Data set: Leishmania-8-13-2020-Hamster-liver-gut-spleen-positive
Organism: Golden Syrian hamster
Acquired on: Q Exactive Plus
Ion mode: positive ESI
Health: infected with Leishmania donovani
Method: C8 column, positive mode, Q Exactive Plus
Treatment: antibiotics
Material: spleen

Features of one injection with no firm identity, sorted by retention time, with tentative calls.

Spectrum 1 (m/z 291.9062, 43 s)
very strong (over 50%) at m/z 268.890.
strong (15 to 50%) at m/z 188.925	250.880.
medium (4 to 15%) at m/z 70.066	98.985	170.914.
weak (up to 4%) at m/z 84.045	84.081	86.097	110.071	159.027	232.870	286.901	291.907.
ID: Likely inorganic or metal-containing ion. Confidence 0.80.

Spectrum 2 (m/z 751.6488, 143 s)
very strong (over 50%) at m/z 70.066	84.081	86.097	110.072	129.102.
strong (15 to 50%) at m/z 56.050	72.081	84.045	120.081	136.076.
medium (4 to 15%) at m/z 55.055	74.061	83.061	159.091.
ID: By mass alone: 120.081 C8H10N+, 110.072 C5H8N3+, 86.097 C5H12N+, 84.081 C5H10N+, 84.045 C4H6NO+, 72.081 C4H10N+, 70.066 C4H8N+, 56.050 C3H6N+. Commonly read as 120.081 (phenylalanine immonium), 110.072 (histidine immonium), 86.097 (leucine or isoleucine immonium), though other structures fit.

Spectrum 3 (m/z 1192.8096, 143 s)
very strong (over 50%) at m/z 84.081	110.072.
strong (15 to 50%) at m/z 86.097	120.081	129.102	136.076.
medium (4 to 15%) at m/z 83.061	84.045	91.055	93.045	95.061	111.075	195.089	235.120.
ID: By mass alone: 120.081 C8H10N+, 110.072 C5H8N3+, 93.045 C5H5N2+, 91.055 C7H7+, 86.097 C5H12N+, 84.081 C5H10N+, 84.045 C4H6NO+, 83.061 C4H7N2+. Commonly read as 120.081 (phenylalanine immonium), 110.072 (histidine immonium), 86.097 (leucine or isoleucine immonium), though other structures fit.

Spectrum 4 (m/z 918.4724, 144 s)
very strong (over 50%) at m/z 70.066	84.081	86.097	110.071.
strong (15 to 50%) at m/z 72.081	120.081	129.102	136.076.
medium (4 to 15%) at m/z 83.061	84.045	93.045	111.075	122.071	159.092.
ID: By mass alone: 120.081 C8H10N+, 110.071 C5H8N3+, 86.097 C5H12N+, 84.081 C5H10N+, 84.045 C4H6NO+, 83.061 C4H7N2+, 72.081 C4H10N+, 70.066 C4H8N+. Commonly read as 120.081 (phenylalanine immonium), 110.071 (histidine immonium), 86.097 (leucine or isoleucine immonium), though other structures fit.

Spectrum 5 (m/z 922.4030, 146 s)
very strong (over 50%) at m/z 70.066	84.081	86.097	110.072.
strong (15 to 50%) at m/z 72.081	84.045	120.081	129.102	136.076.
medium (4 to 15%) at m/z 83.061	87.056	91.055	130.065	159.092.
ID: By mass alone: 159.092 C10H11N2+, 120.081 C8H10N+, 86.097 C5H12N+, 84.081 C5H10N+, 84.045 C4H6NO+, 83.061 C4H7N2+, 72.081 C4H10N+, 70.066 C4H8N+. Commonly read as 120.081 (phenylalanine immonium), 86.097 (leucine or isoleucine immonium), 84.081 (lysine or pipecolate immonium), though other structures fit.

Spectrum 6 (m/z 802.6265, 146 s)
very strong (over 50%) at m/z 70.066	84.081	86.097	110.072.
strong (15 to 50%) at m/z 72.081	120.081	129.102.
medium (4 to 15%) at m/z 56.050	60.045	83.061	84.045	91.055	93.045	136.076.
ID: By mass alone: 120.081 C8H10N+, 110.072 C5H8N3+, 86.097 C5H12N+, 84.081 C5H10N+, 83.061 C4H7N2+, 72.081 C4H10N+, 70.066 C4H8N+, 56.050 C3H6N+. Commonly read as 120.081 (phenylalanine immonium), 110.072 (histidine immonium), 86.097 (leucine or isoleucine immonium), though other structures fit.

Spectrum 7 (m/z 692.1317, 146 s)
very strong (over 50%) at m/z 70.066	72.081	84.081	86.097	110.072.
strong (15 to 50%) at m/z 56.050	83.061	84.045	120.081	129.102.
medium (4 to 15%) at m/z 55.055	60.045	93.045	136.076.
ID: By mass alone: 120.081 C8H10N+, 86.097 C5H12N+, 84.081 C5H10N+, 84.045 C4H6NO+, 83.061 C4H7N2+, 72.081 C4H10N+, 70.066 C4H8N+, 56.050 C3H6N+. Commonly read as 120.081 (phenylalanine immonium), 86.097 (leucine or isoleucine immonium), 84.081 (lysine or pipecolate immonium), though other structures fit. Tentative formulas, best first: C30H27N3NaO15+ (score 0.10, explains 94%).

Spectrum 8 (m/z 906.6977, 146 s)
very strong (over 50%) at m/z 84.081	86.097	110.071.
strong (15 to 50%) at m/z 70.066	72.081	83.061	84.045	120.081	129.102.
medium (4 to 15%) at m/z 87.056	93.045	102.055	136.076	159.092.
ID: By mass alone: 120.081 C8H10N+, 110.071 C5H8N3+, 86.097 C5H12N+, 84.081 C5H10N+, 84.045 C4H6NO+, 83.061 C4H7N2+, 72.081 C4H10N+, 70.066 C4H8N+. Commonly read as 120.081 (phenylalanine immonium), 110.071 (histidine immonium), 86.097 (leucine or isoleucine immonium), though other structures fit.

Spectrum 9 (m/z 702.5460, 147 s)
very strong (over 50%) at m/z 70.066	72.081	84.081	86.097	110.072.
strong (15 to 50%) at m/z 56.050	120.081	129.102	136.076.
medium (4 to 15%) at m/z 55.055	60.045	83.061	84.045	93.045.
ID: By mass alone: 120.081 C8H10N+, 110.072 C5H8N3+, 86.097 C5H12N+, 84.081 C5H10N+, 84.045 C4H6NO+, 72.081 C4H10N+, 70.066 C4H8N+, 56.050 C3H6N+. Commonly read as 120.081 (phenylalanine immonium), 110.072 (histidine immonium), 86.097 (leucine or isoleucine immonium), though other structures fit.

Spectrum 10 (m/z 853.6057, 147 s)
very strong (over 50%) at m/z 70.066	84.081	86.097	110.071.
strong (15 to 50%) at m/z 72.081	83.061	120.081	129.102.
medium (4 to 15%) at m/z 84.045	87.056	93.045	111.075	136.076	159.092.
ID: By mass alone: 120.081 C8H10N+, 110.071 C5H8N3+, 86.097 C5H12N+, 84.081 C5H10N+, 84.045 C4H6NO+, 83.061 C4H7N2+, 72.081 C4H10N+, 70.066 C4H8N+. Commonly read as 120.081 (phenylalanine immonium), 110.071 (histidine immonium), 86.097 (leucine or isoleucine immonium), though other structures fit.

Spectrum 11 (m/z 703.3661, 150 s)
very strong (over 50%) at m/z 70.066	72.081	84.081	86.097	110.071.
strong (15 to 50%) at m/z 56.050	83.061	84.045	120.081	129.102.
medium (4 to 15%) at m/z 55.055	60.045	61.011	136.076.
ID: By mass alone: 120.081 C8H10N+, 110.071 C5H8N3+, 86.097 C5H12N+, 84.081 C5H10N+, 84.045 C4H6NO+, 72.081 C4H10N+, 70.066 C4H8N+, 56.050 C3H6N+. Commonly read as 120.081 (phenylalanine immonium), 110.071 (histidine immonium), 86.097 (leucine or isoleucine immonium), though other structures fit.

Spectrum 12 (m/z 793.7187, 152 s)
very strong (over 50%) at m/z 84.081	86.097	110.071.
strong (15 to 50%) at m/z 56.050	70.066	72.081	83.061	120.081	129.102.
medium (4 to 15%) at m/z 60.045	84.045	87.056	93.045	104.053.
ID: By mass alone: 120.081 C8H10N+, 110.071 C5H8N3+, 86.097 C5H12N+, 84.081 C5H10N+, 83.061 C4H7N2+, 72.081 C4H10N+, 70.066 C4H8N+, 56.050 C3H6N+. Commonly read as 120.081 (phenylalanine immonium), 110.071 (histidine immonium), 86.097 (leucine or isoleucine immonium), though other structures fit.

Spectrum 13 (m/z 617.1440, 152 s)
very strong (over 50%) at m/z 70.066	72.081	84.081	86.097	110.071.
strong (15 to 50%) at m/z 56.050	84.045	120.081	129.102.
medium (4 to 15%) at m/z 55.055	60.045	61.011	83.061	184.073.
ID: By mass alone: 120.081 C8H10N+, 110.071 C5H8N3+, 86.097 C5H12N+, 84.081 C5H10N+, 84.045 C4H6NO+, 72.081 C4H10N+, 70.066 C4H8N+, 56.050 C3H6N+. Commonly read as 120.081 (phenylalanine immonium), 110.071 (histidine immonium), 84.081 (lysine or pipecolate immonium), though other structures fit.

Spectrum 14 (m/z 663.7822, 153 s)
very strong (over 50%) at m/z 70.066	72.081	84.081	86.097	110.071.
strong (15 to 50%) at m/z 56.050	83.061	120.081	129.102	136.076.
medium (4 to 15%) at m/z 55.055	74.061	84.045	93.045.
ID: By mass alone: 120.081 C8H10N+, 110.071 C5H8N3+, 86.097 C5H12N+, 84.081 C5H10N+, 83.061 C4H7N2+, 72.081 C4H10N+, 70.066 C4H8N+, 56.050 C3H6N+. Commonly read as 120.081 (phenylalanine immonium), 110.071 (histidine immonium), 86.097 (leucine or isoleucine immonium), though other structures fit.

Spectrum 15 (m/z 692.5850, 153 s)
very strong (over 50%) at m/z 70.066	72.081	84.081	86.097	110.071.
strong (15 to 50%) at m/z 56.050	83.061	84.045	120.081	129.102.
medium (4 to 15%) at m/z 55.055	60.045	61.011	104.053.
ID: By mass alone: 120.081 C8H10N+, 110.071 C5H8N3+, 86.097 C5H12N+, 84.081 C5H10N+, 83.061 C4H7N2+, 72.081 C4H10N+, 70.066 C4H8N+, 56.050 C3H6N+. Commonly read as 120.081 (phenylalanine immonium), 110.071 (histidine immonium), 84.081 (lysine or pipecolate immonium), though other structures fit.

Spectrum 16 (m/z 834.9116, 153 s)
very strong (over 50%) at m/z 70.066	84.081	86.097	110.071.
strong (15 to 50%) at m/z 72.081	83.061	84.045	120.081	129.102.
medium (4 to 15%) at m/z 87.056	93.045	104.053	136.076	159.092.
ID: By mass alone: 120.081 C8H10N+, 110.071 C5H8N3+, 86.097 C5H12N+, 84.081 C5H10N+, 84.045 C4H6NO+, 83.061 C4H7N2+, 72.081 C4H10N+, 70.066 C4H8N+. Commonly read as 120.081 (phenylalanine immonium), 110.071 (histidine immonium), 86.097 (leucine or isoleucine immonium), though other structures fit.

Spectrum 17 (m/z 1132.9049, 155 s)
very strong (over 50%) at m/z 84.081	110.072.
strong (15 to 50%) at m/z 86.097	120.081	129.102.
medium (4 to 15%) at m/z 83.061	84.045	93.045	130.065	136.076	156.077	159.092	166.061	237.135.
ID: By mass alone: 159.092 C10H11N2+, 130.065 C9H8N+, 120.081 C8H10N+, 93.045 C5H5N2+, 86.097 C5H12N+, 84.081 C5H10N+, 84.045 C4H6NO+, 83.061 C4H7N2+. Commonly read as 120.081 (phenylalanine immonium), 86.097 (leucine or isoleucine immonium), 84.081 (lysine or pipecolate immonium), though other structures fit.

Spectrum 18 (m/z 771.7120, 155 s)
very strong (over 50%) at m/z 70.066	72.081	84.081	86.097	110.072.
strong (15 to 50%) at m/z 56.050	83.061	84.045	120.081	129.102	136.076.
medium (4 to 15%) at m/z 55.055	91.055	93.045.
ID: By mass alone: 120.081 C8H10N+, 110.072 C5H8N3+, 86.097 C5H12N+, 84.081 C5H10N+, 84.045 C4H6NO+, 72.081 C4H10N+, 70.066 C4H8N+, 56.050 C3H6N+. Commonly read as 120.081 (phenylalanine immonium), 110.072 (histidine immonium), 86.097 (leucine or isoleucine immonium), though other structures fit.

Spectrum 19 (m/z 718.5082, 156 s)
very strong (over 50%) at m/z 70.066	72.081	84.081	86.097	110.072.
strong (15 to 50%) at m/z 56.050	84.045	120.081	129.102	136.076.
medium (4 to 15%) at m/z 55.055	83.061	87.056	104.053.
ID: By mass alone: 120.081 C8H10N+, 110.072 C5H8N3+, 86.097 C5H12N+, 84.081 C5H10N+, 84.045 C4H6NO+, 72.081 C4H10N+, 70.066 C4H8N+, 56.050 C3H6N+. Commonly read as 120.081 (phenylalanine immonium), 110.072 (histidine immonium), 84.081 (lysine or pipecolate immonium), though other structures fit.

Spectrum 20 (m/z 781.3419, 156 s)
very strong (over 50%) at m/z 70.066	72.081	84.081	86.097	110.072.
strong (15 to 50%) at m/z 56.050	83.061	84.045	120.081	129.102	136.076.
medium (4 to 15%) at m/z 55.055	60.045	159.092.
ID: By mass alone: 120.081 C8H10N+, 86.097 C5H12N+, 84.081 C5H10N+, 84.045 C4H6NO+, 83.061 C4H7N2+, 72.081 C4H10N+, 70.066 C4H8N+, 56.050 C3H6N+. Commonly read as 120.081 (phenylalanine immonium), 84.081 (lysine or pipecolate immonium), 84.045 (glutamate or glutamine fragment), though other structures fit.

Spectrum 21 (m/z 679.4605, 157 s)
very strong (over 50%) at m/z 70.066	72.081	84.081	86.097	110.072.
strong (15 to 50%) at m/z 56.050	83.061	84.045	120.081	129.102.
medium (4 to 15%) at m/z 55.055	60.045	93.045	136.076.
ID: By mass alone: 120.081 C8H10N+, 110.072 C5H8N3+, 86.097 C5H12N+, 84.081 C5H10N+, 84.045 C4H6NO+, 72.081 C4H10N+, 70.066 C4H8N+, 56.050 C3H6N+. Commonly read as 120.081 (phenylalanine immonium), 110.072 (histidine immonium), 84.081 (lysine or pipecolate immonium), though other structures fit.

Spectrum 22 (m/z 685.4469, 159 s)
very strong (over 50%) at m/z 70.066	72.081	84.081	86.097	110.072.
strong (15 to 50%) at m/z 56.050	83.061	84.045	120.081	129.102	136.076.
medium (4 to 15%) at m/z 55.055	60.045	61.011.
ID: By mass alone: 120.081 C8H10N+, 110.072 C5H8N3+, 86.097 C5H12N+, 84.081 C5H10N+, 84.045 C4H6NO+, 72.081 C4H10N+, 70.066 C4H8N+, 56.050 C3H6N+. Commonly read as 120.081 (phenylalanine immonium), 110.072 (histidine immonium), 84.081 (lysine or pipecolate immonium), though other structures fit. Tentative formulas, best first: C33H61N6O9+ (score 0.26, explains 94%).

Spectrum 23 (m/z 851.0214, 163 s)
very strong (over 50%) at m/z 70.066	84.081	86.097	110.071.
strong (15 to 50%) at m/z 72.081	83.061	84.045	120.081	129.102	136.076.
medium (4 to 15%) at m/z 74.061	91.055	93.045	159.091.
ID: By mass alone: 120.081 C8H10N+, 110.071 C5H8N3+, 86.097 C5H12N+, 84.081 C5H10N+, 84.045 C4H6NO+, 83.061 C4H7N2+, 72.081 C4H10N+, 70.066 C4H8N+. Commonly read as 120.081 (phenylalanine immonium), 110.071 (histidine immonium), 86.097 (leucine or isoleucine immonium), though other structures fit.

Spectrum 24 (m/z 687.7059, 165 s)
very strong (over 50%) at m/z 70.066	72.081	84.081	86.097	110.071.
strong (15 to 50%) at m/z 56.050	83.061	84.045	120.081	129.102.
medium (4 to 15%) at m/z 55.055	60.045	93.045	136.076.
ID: By mass alone: 120.081 C8H10N+, 110.071 C5H8N3+, 86.097 C5H12N+, 84.081 C5H10N+, 84.045 C4H6NO+, 72.081 C4H10N+, 70.066 C4H8N+, 56.050 C3H6N+. Commonly read as 120.081 (phenylalanine immonium), 110.071 (histidine immonium), 84.081 (lysine or pipecolate immonium), though other structures fit.

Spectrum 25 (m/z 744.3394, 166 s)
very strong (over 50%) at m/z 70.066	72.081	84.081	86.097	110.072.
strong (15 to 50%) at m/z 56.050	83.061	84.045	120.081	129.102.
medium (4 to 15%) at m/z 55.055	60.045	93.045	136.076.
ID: By mass alone: 120.081 C8H10N+, 110.072 C5H8N3+, 86.097 C5H12N+, 84.081 C5H10N+, 83.061 C4H7N2+, 72.081 C4H10N+, 70.066 C4H8N+, 56.050 C3H6N+. Commonly read as 120.081 (phenylalanine immonium), 110.072 (histidine immonium), 84.081 (lysine or pipecolate immonium), though other structures fit.

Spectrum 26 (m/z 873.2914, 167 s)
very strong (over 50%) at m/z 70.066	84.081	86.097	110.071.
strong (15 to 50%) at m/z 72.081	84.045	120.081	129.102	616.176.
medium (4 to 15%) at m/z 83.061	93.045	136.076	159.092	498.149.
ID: By mass alone: 120.081 C8H10N+, 110.071 C5H8N3+, 86.097 C5H12N+, 84.081 C5H10N+, 84.045 C4H6NO+, 83.061 C4H7N2+, 72.081 C4H10N+, 70.066 C4H8N+. Commonly read as 120.081 (phenylalanine immonium), 110.071 (histidine immonium), 84.081 (lysine or pipecolate immonium), though other structures fit.

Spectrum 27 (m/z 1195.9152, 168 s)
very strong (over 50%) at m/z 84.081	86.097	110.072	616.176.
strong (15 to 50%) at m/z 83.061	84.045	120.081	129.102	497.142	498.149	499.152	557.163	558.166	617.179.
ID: By mass alone: 120.081 C8H10N+, 110.072 C5H8N3+, 86.097 C5H12N+, 84.081 C5H10N+, 84.045 C4H6NO+, 83.061 C4H7N2+. Commonly read as 120.081 (phenylalanine immonium), 110.072 (histidine immonium), 84.081 (lysine or pipecolate immonium), though other structures fit.

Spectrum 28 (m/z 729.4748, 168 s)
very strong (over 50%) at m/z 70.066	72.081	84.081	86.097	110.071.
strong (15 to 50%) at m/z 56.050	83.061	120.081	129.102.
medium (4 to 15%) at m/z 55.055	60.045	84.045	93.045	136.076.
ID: By mass alone: 120.081 C8H10N+, 110.071 C5H8N3+, 86.097 C5H12N+, 84.081 C5H10N+, 83.061 C4H7N2+, 72.081 C4H10N+, 70.066 C4H8N+, 56.050 C3H6N+. Commonly read as 120.081 (phenylalanine immonium), 110.071 (histidine immonium), 86.097 (leucine or isoleucine immonium), though other structures fit. Tentative formulas, best first: C35H65N6O10+ (score 0.09, explains 97%).

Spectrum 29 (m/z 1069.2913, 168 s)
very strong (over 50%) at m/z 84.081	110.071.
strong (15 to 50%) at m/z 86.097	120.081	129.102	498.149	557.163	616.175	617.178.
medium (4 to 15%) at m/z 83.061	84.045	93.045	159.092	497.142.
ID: By mass alone: 159.092 C10H11N2+, 120.081 C8H10N+, 110.071 C5H8N3+, 93.045 C5H5N2+, 86.097 C5H12N+, 84.081 C5H10N+, 84.045 C4H6NO+, 83.061 C4H7N2+. Commonly read as 120.081 (phenylalanine immonium), 110.071 (histidine immonium), 86.097 (leucine or isoleucine immonium), though other structures fit.
